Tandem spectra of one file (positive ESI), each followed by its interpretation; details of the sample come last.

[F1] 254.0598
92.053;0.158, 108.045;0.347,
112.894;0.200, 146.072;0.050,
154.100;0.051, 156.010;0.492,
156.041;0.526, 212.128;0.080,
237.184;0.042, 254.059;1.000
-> The ion is C10H12N3O3S+. A better scan would help confirm this. Elutes at 22 s.

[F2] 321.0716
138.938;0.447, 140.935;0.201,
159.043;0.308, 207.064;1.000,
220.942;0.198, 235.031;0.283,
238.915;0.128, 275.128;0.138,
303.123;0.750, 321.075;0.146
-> Tentative composition C17H16ClO4+. The selected precursor is its M+2 isotope peak. Elutes at 23 s.

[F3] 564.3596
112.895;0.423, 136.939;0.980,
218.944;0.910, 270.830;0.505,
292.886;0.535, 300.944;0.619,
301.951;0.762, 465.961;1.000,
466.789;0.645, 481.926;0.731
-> Tentative composition C24H54NO13+. A better scan would help confirm this. Much of the strong signal is not assigned to this ion. Elutes at 23 s.

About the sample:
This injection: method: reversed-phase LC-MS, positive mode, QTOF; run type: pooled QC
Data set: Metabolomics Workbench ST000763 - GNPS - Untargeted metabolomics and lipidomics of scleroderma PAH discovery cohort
